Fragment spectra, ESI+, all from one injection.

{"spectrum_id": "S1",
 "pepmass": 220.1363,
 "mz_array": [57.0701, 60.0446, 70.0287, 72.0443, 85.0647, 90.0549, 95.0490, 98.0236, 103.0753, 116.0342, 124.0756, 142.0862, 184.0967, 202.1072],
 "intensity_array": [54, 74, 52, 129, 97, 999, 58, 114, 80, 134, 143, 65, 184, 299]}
Best ion formula, uncertain: C9H19N2O4+. The selected precursor is its M+1 isotope peak. tR 123 s.

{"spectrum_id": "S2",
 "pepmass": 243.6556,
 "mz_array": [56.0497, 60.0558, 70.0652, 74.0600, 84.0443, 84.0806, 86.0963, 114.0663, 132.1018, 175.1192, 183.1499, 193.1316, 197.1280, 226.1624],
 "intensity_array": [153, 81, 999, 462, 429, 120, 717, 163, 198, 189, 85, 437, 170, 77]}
No confident match or formula. tR 130 s.

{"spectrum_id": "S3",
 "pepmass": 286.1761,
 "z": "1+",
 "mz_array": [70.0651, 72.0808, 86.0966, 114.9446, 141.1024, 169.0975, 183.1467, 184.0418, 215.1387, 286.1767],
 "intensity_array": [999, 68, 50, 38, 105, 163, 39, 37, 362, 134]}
[M+H]+ of C13H23N3O4; a weak lead is Ala-Pro-Val, CC(N)C(=O)N1CCCC1C(=O)NC(C(=O)O)C(C)C or something close to it. Class: Carboxylic acids and derivatives. tR 141 s.
Peaks:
  70.0651 C4H8N+
  72.0808 C4H10N+
  86.0966 C5H12N+
  141.1024 C7H13N2O+ loss of C6H11NO3
  169.0975 C8H13N2O2+ loss of C5H11NO2
  215.1387 C10H19N2O3+ loss of C3H5NO
  286.1767 precursor
Chance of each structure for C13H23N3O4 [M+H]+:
  Ala-Pro-Val, CC(N)C(=O)N1CCCC1C(=O)NC(C(=O)O)C(C)C (0.66)
  something else (0.34)

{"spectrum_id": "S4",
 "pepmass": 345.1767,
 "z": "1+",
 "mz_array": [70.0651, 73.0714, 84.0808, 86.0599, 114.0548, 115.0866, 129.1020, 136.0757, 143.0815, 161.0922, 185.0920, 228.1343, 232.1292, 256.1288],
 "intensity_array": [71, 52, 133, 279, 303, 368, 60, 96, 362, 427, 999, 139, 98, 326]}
[M+H]+ of C14H24N4O6; probably CC(=O)NC(C)C(=O)NC(C)C(=O)NC(C)C(=O)NC(C)C(=O)O or a near isomer. Class: Polypeptides. tR 153 s.
Peaks:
  70.0651 C4H8N+
  84.0808 C5H10N+
  86.0599 C4H8NO+
  114.0548 C5H8NO2+
  115.0866 C5H11N2O+
  129.1020 C6H13N2O+
  136.0757 C8H10NO+
  143.0815 C6H11N2O2+
  161.0922 C6H13N2O3+ loss of C8H12N2O3
  185.0920 C8H13N2O3+ loss of C6H12N2O3
  228.1343 C10H18N3O3+ loss of C4H7NO3
  232.1292 C9H18N3O4+ loss of C5H7NO2
  256.1288 C11H18N3O4+ loss of C3H7NO2
Chance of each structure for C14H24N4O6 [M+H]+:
  CC(=O)NC(C)C(=O)NC(C)C(=O)NC(C)C(=O)NC(C)C(=O)O (0.73)
  something else (0.27)

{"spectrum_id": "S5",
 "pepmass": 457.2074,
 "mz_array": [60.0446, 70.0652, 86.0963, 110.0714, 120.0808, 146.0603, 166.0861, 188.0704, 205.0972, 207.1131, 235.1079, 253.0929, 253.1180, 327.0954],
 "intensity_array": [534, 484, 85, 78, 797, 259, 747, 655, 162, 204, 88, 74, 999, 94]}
Likely formula C23H28N4O6 ([M+H]+, ion C23H29N4O6+). tR 172 s.
Peaks:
  60.0446 C2H6NO+
  70.0652 C4H8N+
  86.0963 C5H12N+
  110.0714 C5H8N3+
  120.0808 C8H10N+
  146.0603 C9H8NO+
  166.0861 C9H12NO2+
  188.0704 C11H10NO2+
  205.0972 C11H13N2O2+
  207.1131 C11H15N2O2+
  235.1079 C12H15N2O3+
  253.0929 C10H13N4O4+
  253.1180 C12H17N2O4+

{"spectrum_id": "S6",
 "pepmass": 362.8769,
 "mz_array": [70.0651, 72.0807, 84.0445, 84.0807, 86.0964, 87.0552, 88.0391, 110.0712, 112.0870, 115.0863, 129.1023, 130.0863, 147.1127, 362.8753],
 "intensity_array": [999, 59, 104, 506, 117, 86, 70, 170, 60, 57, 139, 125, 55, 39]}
By mass alone: 147.1127 C6H15N2O2+, 130.0863 C6H12NO2+, 129.1023 C6H13N2O+, 115.0863 C5H11N2O+, 112.0870 C5H10N3+, 110.0712 C5H8N3+, 88.0391 C3H6NO2+, 87.0552 C3H7N2O+, 86.0964 C5H12N+, 84.0807 C5H10N+, 84.0445 C4H6NO+, 72.0807 C4H10N+, 70.0651 C4H8N+. tR 176 s.

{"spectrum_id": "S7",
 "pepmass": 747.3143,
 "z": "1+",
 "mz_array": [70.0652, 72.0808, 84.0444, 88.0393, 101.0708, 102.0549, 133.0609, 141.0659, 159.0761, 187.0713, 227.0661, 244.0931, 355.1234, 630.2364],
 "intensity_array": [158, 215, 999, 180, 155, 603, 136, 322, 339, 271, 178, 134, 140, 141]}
Formula candidates: C28H51N4O19+ 0.43. By mass alone: 159.0761 C6H11N2O3+, 141.0659 C6H9N2O2+, 102.0549 C4H8NO2+, 101.0708 C4H9N2O+, 88.0393 C3H6NO2+, 84.0444 C4H6NO+, 72.0808 C4H10N+, 70.0652 C4H8N+. tR 183 s.

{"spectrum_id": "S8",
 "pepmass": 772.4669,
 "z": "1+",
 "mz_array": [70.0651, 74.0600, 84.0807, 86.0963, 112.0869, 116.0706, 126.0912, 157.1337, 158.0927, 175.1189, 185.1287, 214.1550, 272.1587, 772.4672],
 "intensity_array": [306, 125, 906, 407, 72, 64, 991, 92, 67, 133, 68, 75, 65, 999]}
Best ion formula, uncertain: C33H62N11O10+. tR 185 s.
Peaks:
  70.0651 C4H8N+
  74.0600 C3H8NO+
  84.0807 C5H10N+
  86.0963 C5H12N+
  112.0869 C5H10N3+
  116.0706 C5H10NO2+
  126.0912 C7H12NO+
  157.1337 C8H17N2O+
  158.0927 C6H12N3O2+
  175.1189 C6H15N4O2+
  185.1287 C9H17N2O2+
  214.1550 C10H20N3O2+
  772.4672 precursor

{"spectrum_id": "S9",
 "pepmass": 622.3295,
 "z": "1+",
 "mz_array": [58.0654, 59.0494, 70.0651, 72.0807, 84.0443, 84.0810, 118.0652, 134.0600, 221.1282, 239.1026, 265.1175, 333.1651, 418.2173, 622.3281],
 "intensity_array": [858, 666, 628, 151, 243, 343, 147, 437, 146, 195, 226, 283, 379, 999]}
By mass alone: 118.0652 C8H8N+, 84.0810 C5H10N+, 84.0443 C4H6NO+, 72.0807 C4H10N+, 70.0651 C4H8N+, 59.0494 C3H7O+, 58.0654 C3H8N+. tR 187 s.

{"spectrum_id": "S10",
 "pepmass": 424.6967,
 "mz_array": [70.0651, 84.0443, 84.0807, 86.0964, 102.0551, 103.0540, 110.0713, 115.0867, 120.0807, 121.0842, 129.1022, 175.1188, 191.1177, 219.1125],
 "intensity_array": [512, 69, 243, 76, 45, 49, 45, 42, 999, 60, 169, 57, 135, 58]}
By mass alone: 129.1022 C6H13N2O+, 120.0807 C8H10N+, 86.0964 C5H12N+, 84.0807 C5H10N+, 84.0443 C4H6NO+, 70.0651 C4H8N+. tR 190 s.

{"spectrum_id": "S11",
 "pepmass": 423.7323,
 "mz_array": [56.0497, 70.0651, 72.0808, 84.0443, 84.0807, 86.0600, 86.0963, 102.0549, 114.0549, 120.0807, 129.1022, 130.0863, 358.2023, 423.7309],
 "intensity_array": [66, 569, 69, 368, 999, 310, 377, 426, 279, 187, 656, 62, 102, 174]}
By mass alone: 130.0863 C6H12NO2+, 129.1022 C6H13N2O+, 120.0807 C8H10N+, 114.0549 C5H8NO2+, 102.0549 C4H8NO2+, 86.0963 C5H12N+, 86.0600 C4H8NO+, 84.0807 C5H10N+, 84.0443 C4H6NO+, 72.0808 C4H10N+, 70.0651 C4H8N+, 56.0497 C3H6N+. tR 190 s.

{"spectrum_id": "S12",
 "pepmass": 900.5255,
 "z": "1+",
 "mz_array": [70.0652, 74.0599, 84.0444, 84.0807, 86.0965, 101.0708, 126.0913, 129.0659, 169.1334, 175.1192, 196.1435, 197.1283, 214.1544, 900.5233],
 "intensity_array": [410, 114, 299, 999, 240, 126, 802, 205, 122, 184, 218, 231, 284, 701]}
By mass alone: 169.1334 C9H17N2O+, 129.0659 C5H9N2O2+, 126.0913 C7H12NO+, 101.0708 C4H9N2O+, 86.0965 C5H12N+, 84.0807 C5H10N+, 84.0444 C4H6NO+, 74.0599 C3H8NO+, 70.0652 C4H8N+. tR 195 s.

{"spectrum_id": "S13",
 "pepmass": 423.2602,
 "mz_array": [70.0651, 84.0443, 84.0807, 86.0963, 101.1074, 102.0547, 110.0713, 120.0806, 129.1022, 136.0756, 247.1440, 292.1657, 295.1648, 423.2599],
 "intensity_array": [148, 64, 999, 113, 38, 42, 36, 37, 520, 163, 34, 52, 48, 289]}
Likely formula C21H34N4O5 ([M+H]+, ion C21H35N4O5+). Class: Polypeptides. tR 195 s.
Peaks:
  70.0651 C4H8N+
  84.0443 C4H6NO+
  84.0807 C5H10N+
  86.0963 C5H12N+
  102.0547 C4H8NO2+
  129.1022 C6H13N2O+
  136.0756 C8H10NO+
  292.1657 C15H22N3O3+ loss of C6H13NO2
  295.1648 C15H23N2O4+ loss of C6H12N2O
  423.2599 precursor
Chance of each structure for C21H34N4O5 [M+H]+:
  Lys-Tyr-Leu, CC(C)CC(NC(=O)C(Cc1ccc(O)cc1)NC(=O)C(N)CCCCN)C(=O)O (0.30)
  Lys-Tyr-Ile, CCC(C)C(NC(=O)C(Cc1ccc(O)cc1)NC(=O)C(N)CCCCN)C(=O)O (0.14)
  something else (0.56)

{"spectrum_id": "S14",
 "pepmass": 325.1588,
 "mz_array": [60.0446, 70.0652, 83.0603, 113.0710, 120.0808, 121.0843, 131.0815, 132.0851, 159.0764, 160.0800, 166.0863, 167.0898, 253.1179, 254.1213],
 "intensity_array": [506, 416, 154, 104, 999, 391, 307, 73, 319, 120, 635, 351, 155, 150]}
[M+H]+ of C15H21N3O5; a weak lead is Ala-Ser-Phe, CC(N)C(=O)NC(CO)C(=O)NC(Cc1ccccc1)C(=O)O or something close to it. The selected precursor is its M+1 isotope peak. tR 197 s.

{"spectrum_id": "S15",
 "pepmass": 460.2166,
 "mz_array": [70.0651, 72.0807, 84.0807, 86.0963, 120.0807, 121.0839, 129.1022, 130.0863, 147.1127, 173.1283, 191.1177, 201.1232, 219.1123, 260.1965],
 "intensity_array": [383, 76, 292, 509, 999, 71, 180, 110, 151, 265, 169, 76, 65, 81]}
Formula candidates: C20H31N5NaO6+ 0.09. By mass alone: 173.1283 C8H17N2O2+, 147.1127 C6H15N2O2+, 130.0863 C6H12NO2+, 129.1022 C6H13N2O+, 120.0807 C8H10N+, 86.0963 C5H12N+, 84.0807 C5H10N+, 72.0807 C4H10N+, 70.0651 C4H8N+. tR 199 s.

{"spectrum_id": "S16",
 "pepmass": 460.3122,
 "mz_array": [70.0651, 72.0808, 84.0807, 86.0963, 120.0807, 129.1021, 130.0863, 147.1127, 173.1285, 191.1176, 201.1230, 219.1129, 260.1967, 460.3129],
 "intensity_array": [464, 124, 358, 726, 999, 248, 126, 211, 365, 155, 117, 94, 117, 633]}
Best ion formula, uncertain: C21H42N5O6+. Class: Polypeptides. tR 200 s.
Peaks:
  70.0651 C4H8N+
  72.0808 C4H10N+
  84.0807 C5H10N+
  86.0963 C5H12N+
  120.0807 C8H10N+
  129.1021 C6H13N2O+
  130.0863 C6H12NO2+
  147.1127 C6H15N2O2+
  173.1285 C8H17N2O2+
  191.1176 C11H15N2O+
  201.1230 C9H17N2O3+
  219.1129 C12H15N2O2+
  260.1967 C12H26N3O3+
  460.3129 precursor

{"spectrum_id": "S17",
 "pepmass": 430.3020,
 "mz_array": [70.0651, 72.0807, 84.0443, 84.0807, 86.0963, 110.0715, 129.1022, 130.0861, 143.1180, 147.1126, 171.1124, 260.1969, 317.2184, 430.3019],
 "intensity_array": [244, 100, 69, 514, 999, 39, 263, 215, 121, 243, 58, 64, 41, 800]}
[M+H]+ of C20H39N5O5; a weak lead is CCC(C)C(N)C(=O)NC(C(=O)NC(C)C(=O)NC(CCCCN)C(=O)O)C(C)C or something close to it. tR 205 s.
Peaks:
  70.0651 C4H8N+
  72.0807 C4H10N+
  84.0443 C4H6NO+
  84.0807 C5H10N+
  86.0963 C5H12N+
  129.1022 C6H13N2O+
  130.0861 C6H12NO2+
  143.1180 C7H15N2O+
  147.1126 C6H15N2O2+
  171.1124 C8H15N2O2+
  260.1969 C12H26N3O3+ loss of C8H14N2O2
  317.2184 C14H29N4O4+ loss of C6H11NO
  430.3019 precursor

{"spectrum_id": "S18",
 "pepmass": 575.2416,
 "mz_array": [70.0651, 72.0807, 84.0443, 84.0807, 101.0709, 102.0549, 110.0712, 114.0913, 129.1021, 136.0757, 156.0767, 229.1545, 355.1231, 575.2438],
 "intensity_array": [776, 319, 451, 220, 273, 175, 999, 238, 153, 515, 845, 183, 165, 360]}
By mass alone: 156.0767 C6H10N3O2+, 136.0757 C8H10NO+, 129.1021 C6H13N2O+, 114.0913 C6H12NO+, 110.0712 C5H8N3+, 102.0549 C4H8NO2+, 101.0709 C4H9N2O+, 84.0807 C5H10N+, 84.0443 C4H6NO+, 72.0807 C4H10N+, 70.0651 C4H8N+. tR 209 s.

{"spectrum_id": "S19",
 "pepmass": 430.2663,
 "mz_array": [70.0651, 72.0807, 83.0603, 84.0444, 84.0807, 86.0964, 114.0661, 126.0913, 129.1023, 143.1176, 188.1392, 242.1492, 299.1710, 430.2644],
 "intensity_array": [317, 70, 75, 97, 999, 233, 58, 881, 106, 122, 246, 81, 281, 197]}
Best ion formula, uncertain: C19H36N5O6+. Another ion of the same compound would help confirm this. tR 211 s.
Peaks:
  70.0651 C4H8N+
  72.0807 C4H10N+
  83.0603 C4H7N2+
  84.0444 C4H6NO+
  84.0807 C5H10N+
  86.0964 C5H12N+
  114.0661 C4H8N3O+
  126.0913 C7H12NO+
  129.1023 C6H13N2O+
  143.1176 C7H15N2O+
  188.1392 C8H18N3O2+
  242.1492 C11H20N3O3+ loss of C8H16N2O3
  299.1710 C13H23N4O4+ loss of C6H13NO2
  430.2644 precursor

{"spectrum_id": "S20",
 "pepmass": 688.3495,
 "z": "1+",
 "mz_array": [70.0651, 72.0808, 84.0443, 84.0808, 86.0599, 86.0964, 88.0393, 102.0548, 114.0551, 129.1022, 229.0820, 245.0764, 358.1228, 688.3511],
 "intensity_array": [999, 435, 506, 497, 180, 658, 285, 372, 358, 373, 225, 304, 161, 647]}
Best ion formula, uncertain: C29H50N7O12+. tR 212 s.
Peaks:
  70.0651 C4H8N+
  72.0808 C4H10N+
  84.0443 C4H6NO+
  84.0808 C5H10N+
  86.0599 C4H8NO+
  86.0964 C5H12N+
  88.0393 C3H6NO2+
  102.0548 C4H8NO2+
  114.0551 C5H8NO2+
  129.1022 C6H13N2O+
  229.0820 C9H13N2O5+
  245.0764 C9H13N2O6+
  688.3511 precursor

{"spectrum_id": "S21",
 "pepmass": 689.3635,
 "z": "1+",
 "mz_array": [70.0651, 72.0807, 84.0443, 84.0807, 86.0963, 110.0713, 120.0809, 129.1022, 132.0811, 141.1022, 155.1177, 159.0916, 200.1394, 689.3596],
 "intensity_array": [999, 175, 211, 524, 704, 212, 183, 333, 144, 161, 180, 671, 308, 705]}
Likely formula C32H48N8O9 ([M+H]+, ion C32H49N8O9+). tR 220 s.
Peaks:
  70.0651 C4H8N+
  72.0807 C4H10N+
  84.0443 C4H6NO+
  84.0807 C5H10N+
  86.0963 C5H12N+
  110.0713 C5H8N3+
  120.0809 C8H10N+
  129.1022 C6H13N2O+
  132.0811 C9H10N+
  141.1022 C7H13N2O+
  155.1177 C8H15N2O+
  159.0916 C10H11N2+
  200.1394 C9H18N3O2+
  689.3596 precursor
Chance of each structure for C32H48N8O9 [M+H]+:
  CC(C)CC(NC(=O)C(N)CC(N)=O)C(=O)NC(Cc1c[nH]c2ccccc12)C(=O)NC(CCC(=O)O)C(=O)NC(CCCCN)C(=O)O (in silico) (0.15)
  something else (0.85)

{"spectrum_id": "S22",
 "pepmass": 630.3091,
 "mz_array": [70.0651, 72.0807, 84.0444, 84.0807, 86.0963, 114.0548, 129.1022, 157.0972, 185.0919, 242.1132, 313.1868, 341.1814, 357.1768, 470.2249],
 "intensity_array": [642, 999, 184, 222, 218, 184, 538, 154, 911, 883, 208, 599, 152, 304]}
By mass alone: 157.0972 C7H13N2O2+, 129.1022 C6H13N2O+, 114.0548 C5H8NO2+, 86.0963 C5H12N+, 84.0807 C5H10N+, 84.0444 C4H6NO+, 72.0807 C4H10N+, 70.0651 C4H8N+. tR 221 s.

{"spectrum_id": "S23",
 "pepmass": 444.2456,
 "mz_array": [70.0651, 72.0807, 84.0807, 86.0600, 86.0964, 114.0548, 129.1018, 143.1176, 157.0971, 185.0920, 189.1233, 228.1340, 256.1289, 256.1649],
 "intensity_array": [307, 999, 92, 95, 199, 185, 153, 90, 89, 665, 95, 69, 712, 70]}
Formula candidates: C19H34N5O7+ 0.16. By mass alone: 157.0971 C7H13N2O2+, 143.1176 C7H15N2O+, 114.0548 C5H8NO2+, 86.0964 C5H12N+, 86.0600 C4H8NO+, 84.0807 C5H10N+, 72.0807 C4H10N+, 70.0651 C4H8N+. tR 221 s.

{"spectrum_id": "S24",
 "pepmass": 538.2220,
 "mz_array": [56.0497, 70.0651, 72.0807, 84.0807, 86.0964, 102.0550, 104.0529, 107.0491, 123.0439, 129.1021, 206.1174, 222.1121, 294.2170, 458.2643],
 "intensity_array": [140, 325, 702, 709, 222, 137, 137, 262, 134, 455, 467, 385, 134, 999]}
Likely formula C25H35N3O8S ([M+H]+, ion C25H36N3O8S+). tR 226 s.
Peaks:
  56.0497 C3H6N+
  70.0651 C4H8N+
  72.0807 C4H10N+
  84.0807 C5H10N+
  86.0964 C5H12N+
  102.0550 C4H8NO2+
  104.0529 C4H10NS+
  107.0491 C7H7O+
  123.0439 C7H7O2+
  129.1021 C6H13N2O+
  206.1174 C12H16NO2+
  222.1121 C12H16NO3+
  294.2170 C16H28N3O2+
  458.2643 C25H36N3O5+ loss of SO3

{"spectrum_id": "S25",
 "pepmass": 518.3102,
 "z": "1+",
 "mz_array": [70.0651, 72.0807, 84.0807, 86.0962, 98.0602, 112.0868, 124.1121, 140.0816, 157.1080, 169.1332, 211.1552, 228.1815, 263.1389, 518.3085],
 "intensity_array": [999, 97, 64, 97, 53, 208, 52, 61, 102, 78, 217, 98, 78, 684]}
By mass alone: 169.1332 C9H17N2O+, 157.1080 C6H13N4O+, 140.0816 C6H10N3O+, 124.1121 C8H14N+, 112.0868 C5H10N3+, 98.0602 C5H8NO+, 86.0962 C5H12N+, 84.0807 C5H10N+, 72.0807 C4H10N+, 70.0651 C4H8N+. tR 228 s.

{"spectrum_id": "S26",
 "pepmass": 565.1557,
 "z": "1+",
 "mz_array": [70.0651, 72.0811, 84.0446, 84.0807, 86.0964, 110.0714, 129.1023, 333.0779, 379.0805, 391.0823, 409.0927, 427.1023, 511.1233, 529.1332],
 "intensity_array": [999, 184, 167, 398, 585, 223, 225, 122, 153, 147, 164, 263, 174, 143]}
Losses from the precursor: 2 H2O to 529.1332, 3 H2O to 511.1233. By mass alone: 129.1023 C6H13N2O+, 110.0714 C5H8N3+, 86.0964 C5H12N+, 84.0807 C5H10N+, 84.0446 C4H6NO+, 72.0811 C4H10N+, 70.0651 C4H8N+. tR 230 s.

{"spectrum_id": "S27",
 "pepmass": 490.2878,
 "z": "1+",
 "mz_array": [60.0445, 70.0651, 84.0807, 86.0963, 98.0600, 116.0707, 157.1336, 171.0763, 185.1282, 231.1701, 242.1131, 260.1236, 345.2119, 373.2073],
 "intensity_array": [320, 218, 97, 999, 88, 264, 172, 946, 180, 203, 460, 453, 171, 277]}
Best ion formula, uncertain: C21H40N5O8+. tR 232 s.
Peaks:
  60.0445 C2H6NO+
  70.0651 C4H8N+
  84.0807 C5H10N+
  86.0963 C5H12N+
  98.0600 C5H8NO+
  116.0707 C5H10NO2+
  157.1336 C8H17N2O+
  171.0763 C7H11N2O3+
  185.1282 C9H17N2O2+
  231.1701 C11H23N2O3+
  242.1131 C10H16N3O4+
  260.1236 C10H18N3O5+
  345.2119 C15H29N4O5+ loss of C6H11NO3
  373.2073 C16H29N4O6+ loss of C5H11NO2

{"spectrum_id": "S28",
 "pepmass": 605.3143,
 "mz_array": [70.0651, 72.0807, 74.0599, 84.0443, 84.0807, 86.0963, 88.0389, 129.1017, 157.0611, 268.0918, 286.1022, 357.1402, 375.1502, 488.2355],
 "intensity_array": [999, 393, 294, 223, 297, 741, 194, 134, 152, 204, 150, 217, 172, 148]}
Formula candidates: C25H45N6O11+ 0.33. By mass alone: 157.0611 C6H9N2O3+, 88.0389 C3H6NO2+, 86.0963 C5H12N+, 84.0807 C5H10N+, 84.0443 C4H6NO+, 74.0599 C3H8NO+, 72.0807 C4H10N+, 70.0651 C4H8N+. tR 235 s.

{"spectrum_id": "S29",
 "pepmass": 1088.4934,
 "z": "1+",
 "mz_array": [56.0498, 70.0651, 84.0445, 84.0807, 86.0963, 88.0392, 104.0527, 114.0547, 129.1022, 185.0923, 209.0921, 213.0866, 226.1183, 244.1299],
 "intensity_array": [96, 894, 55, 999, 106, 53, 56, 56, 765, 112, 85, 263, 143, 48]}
By mass alone: 129.1022 C6H13N2O+, 114.0547 C5H8NO2+, 88.0392 C3H6NO2+, 86.0963 C5H12N+, 84.0807 C5H10N+, 84.0445 C4H6NO+, 70.0651 C4H8N+, 56.0498 C3H6N+. tR 236 s.

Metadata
Organism or sample type: Mus musculus
MS platform: Q Exactive
Extract: 70% methanol
Genotype: Baat knockout
Material: cecum
Data set: BAAT knockout mouse metabolome
Accession: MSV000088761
